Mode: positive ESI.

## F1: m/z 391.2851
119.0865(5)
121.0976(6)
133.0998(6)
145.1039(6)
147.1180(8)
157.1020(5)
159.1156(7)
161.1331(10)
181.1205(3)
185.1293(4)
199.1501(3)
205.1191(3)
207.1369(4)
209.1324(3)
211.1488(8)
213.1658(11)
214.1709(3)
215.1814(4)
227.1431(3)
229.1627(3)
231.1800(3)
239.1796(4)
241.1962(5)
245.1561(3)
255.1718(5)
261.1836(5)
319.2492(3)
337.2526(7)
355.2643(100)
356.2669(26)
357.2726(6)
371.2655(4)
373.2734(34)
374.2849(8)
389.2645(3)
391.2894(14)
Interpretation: The ion is C24H39O4+. This scan alone may not settle the call. Retention time: 345 s.

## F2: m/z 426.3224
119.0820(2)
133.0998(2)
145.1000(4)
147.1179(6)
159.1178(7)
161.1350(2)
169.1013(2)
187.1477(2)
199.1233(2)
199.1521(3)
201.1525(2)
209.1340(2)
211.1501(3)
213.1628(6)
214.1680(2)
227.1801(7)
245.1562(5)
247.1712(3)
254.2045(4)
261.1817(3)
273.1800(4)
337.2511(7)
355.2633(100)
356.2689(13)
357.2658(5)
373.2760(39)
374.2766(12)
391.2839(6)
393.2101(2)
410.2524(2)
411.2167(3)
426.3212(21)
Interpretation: [M+NH4]+ of C24H40O5; a weak lead is cholic acid, CC(CCC(=O)O)C1CCC2C3C(O)CC4CC(O)CCC4(C)C3CC(O)C12C or something close to it. Class: Steroids and steroid derivatives. This scan alone may not settle the call. (p = 0.65). Retention time: 345 s.
Ranked candidates for C24H40O5 [M+NH4]+: cholic acid, CC(CCC(=O)O)C1CCC2C3C(O)CC4CC(O)CCC4(C)C3CC(O)C12C 0.09; 1,3,12-Trihydroxycholan-24-oic acid, CC(CCC(=O)O)C1CCC2C3CCC4CC(O)CC(O)C4(C)C3CC(O)C12C 0.06; 1beta,3alpha,7alpha-Trihydroxy-5beta-cholan-24-oic Acid, CC(CCC(=O)O)C1CCC2C3C(O)CC4CC(O)CC(O)C4(C)C3CCC12C 0.03; avicholic acid, CC(CCC(=O)O)C1C(O)CC2C3C(O)CC4CC(O)CCC4(C)C3CCC21C 0.03; other 0.79
Peak formulas, by exact mass: 145.1000 = C11H13+; 213.1628 = C16H21+; 337.2511 = C24H33O+ (H11NO4 lost); 355.2633 = C24H35O2+ (H9NO3 lost); 391.2839 = C24H39O4+ (H2O + NH3 lost); 426.3212 = precursor

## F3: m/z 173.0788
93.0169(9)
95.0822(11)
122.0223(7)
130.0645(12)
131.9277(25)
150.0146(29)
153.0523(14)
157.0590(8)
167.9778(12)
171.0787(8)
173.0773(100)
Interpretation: Best ion formula, uncertain: C6H14NaO4+. This spectrum alone may not be enough to confirm it. Retention time: 349 s.

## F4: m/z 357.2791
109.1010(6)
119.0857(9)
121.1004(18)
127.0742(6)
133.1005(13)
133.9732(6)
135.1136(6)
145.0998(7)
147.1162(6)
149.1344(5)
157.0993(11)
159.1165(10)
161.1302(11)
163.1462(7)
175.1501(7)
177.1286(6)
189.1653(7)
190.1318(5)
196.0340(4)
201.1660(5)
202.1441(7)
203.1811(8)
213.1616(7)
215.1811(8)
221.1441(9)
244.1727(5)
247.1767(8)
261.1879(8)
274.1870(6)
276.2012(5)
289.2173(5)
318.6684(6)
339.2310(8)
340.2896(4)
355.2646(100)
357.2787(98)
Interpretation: Best ion formula, uncertain: C24H37O2+. Retention time: 350 s.

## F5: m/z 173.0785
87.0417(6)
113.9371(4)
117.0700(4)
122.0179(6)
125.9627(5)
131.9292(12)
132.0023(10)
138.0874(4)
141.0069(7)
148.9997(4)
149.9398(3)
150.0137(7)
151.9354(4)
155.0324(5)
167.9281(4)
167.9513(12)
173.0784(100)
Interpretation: Best ion formula, uncertain: C6H14NaO4+. This spectrum alone may not be enough to confirm it. Retention time: 350 s.

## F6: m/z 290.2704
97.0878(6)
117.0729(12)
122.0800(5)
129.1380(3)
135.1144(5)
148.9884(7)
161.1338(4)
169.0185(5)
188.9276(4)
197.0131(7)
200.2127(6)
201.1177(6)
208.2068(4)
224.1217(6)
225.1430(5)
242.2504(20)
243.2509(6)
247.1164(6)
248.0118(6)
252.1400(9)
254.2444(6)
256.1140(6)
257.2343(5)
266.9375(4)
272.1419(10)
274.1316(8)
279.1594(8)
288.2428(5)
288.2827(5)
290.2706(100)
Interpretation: No confident formula. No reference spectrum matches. Retention time: 351 s.

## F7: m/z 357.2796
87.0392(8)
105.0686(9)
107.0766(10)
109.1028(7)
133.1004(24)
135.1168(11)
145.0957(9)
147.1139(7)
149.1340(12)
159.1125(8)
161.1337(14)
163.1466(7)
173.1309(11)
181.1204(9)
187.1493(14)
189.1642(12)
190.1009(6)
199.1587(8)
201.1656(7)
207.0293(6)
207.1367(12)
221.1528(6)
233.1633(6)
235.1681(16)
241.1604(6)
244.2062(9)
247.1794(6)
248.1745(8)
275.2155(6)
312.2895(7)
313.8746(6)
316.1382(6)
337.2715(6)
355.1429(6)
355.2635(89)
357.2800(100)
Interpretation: Formula candidates: C24H37O2+ (35% of fragment height). Assuming C24H37O2+: peaks explained: 235.1681 C15H23O2+, 221.1528 C14H21O2+, 207.1367 C13H19O2+, 163.1466 C12H19+, 135.1168 C10H15+, 133.1004 C10H13+, 105.0686 C8H9+. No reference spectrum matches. Retention time: 352 s.

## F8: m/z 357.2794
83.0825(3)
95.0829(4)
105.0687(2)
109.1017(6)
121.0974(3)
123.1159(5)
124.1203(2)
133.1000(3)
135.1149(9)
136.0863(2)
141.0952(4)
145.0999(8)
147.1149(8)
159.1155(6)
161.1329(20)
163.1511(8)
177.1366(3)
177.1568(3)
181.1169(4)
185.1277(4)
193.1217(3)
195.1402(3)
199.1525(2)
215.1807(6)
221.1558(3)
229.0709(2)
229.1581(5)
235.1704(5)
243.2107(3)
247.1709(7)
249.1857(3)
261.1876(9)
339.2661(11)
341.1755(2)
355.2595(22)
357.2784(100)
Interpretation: The ion is C24H37O2+. Retention time: 353 s.

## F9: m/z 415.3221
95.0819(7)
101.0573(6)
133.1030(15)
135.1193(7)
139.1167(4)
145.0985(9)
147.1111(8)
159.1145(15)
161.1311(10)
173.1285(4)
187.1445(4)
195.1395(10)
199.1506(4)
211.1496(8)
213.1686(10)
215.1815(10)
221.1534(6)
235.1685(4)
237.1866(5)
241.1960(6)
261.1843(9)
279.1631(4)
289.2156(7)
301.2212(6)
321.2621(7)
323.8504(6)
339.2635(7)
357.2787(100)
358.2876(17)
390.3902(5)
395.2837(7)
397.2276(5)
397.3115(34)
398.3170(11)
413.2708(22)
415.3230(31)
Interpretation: The ion is C27H43O3+. This scan alone may not settle the call. (p = 0.94). Retention time: 355 s.
Peak formulas, by exact mass: 161.1311 = C12H17+; 221.1534 = C14H21O2+; 235.1685 = C15H23O2+; 261.1843 = C17H25O2+; 289.2156 = C19H29O2+; 357.2787 = C24H37O2+ (C3H6O lost); 415.3230 = precursor

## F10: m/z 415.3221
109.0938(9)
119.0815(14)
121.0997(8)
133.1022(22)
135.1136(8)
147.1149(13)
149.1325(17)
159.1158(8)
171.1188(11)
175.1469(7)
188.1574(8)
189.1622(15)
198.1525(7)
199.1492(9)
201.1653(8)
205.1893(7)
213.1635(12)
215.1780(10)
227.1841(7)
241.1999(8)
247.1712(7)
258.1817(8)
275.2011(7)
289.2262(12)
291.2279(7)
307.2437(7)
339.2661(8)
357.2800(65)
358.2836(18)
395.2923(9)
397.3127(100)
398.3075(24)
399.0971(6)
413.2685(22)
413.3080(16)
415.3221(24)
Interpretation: The ion is C27H43O3+. This scan alone may not settle the call. Retention time: 356 s.

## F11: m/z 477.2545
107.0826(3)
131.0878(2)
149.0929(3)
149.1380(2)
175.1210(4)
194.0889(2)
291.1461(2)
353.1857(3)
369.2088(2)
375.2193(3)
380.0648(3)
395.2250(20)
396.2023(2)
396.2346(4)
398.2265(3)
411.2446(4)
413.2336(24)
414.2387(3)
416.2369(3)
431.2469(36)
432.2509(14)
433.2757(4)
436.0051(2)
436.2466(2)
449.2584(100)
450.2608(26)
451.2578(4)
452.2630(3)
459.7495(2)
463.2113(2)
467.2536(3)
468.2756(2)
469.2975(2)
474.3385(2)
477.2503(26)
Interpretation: Losses from the precursor: CO to 449.2584, CH2O2 to 431.2469. No confident formula. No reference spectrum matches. Retention time: 357 s.

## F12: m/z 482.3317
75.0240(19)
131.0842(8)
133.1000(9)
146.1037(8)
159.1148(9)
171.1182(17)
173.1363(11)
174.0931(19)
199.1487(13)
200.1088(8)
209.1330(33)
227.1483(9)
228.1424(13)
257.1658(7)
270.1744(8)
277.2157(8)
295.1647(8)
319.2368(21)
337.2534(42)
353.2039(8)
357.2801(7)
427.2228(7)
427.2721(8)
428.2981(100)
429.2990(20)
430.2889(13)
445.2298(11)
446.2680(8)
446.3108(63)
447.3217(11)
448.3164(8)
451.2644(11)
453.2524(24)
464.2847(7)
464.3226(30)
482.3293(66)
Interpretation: The ion is C27H48NO4S+. This scan alone may not settle the call. Retention time: 359 s.

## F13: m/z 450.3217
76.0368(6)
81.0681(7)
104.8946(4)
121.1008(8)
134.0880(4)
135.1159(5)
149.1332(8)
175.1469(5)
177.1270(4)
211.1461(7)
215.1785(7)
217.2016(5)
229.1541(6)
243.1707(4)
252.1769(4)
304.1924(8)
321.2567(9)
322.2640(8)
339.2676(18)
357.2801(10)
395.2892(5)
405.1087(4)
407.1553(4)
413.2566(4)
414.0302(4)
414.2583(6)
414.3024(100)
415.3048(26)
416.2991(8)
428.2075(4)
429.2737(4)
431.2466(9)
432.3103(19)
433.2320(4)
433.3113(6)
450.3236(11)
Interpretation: The ion is C26H44NO5+. This scan alone may not settle the call. Retention time: 360 s.

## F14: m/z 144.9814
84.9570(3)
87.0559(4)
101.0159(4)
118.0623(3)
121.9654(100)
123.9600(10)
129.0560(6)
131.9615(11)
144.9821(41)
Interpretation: Likely inorganic or metal-containing ion. (p = 0.80). Retention time: 360 s.

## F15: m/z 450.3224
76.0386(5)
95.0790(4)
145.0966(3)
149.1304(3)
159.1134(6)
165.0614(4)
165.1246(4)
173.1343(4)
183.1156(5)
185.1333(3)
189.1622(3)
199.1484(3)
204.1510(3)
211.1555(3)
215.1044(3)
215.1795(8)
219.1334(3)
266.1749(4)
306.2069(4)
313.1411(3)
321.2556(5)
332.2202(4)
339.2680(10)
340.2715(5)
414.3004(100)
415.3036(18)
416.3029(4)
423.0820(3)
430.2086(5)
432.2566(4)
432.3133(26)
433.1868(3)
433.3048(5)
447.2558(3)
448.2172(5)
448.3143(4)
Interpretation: Tentatively glycodeoxycholic acid, CC(CCC(=O)NCC(=O)O)C1CCC2C3CCC4CC(O)CCC4(C)C3CC(O)C12C (C26H43NO5, [M+H]+). Class: Steroids and steroid derivatives. This scan alone may not settle the call. (p = 0.54). Retention time: 361 s.
Ranked candidates for C26H43NO5 [M+H]+: glycodeoxycholic acid, CC(CCC(=O)NCC(=O)O)C1CCC2C3CCC4CC(O)CCC4(C)C3CC(O)C12C 0.54; Glycohyodeoxycholic acid, CC(CCC(=O)NCC(=O)O)C1CCC2C3CC(O)C4CC(O)CCC4(C)C3CCC12C 0.06; CC(CCC(=O)NCC(=O)O)C1CCC2C3C(O)CC4C(O)CCCC4(C)C3CCC12C 0.03; other 0.37
Peak formulas, by exact mass: 76.0386 = C2H6NO2+; 183.1156 = C14H15+; 215.1795 = C16H23+; 266.1749 = C15H24NO3+; 321.2556 = C24H33+; 339.2680 = C24H35O+; 414.3004 = C26H40NO3+ (2 H2O lost)

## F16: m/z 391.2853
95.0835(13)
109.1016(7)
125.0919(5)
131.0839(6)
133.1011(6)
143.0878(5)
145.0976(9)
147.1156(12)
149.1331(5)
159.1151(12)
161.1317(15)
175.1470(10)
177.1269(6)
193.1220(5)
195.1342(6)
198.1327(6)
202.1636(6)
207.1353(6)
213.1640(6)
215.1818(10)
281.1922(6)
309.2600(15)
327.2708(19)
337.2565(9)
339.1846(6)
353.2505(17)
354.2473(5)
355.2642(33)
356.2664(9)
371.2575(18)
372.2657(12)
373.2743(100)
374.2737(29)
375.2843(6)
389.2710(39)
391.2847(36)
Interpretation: The ion is C24H39O4+. Retention time: 361 s.

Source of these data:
Sample origin: Mus musculus
MS platform: maXis
Genotype: Iga knockout
Treatment: high-fat diet
Antibiotics: none
Health: NASH, obesity, no IgA
Strain: C57Bl/6
Material: feces
Method: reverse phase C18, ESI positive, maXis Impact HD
Extract: ethanol-water (9:1)
Time: 6 months
Title: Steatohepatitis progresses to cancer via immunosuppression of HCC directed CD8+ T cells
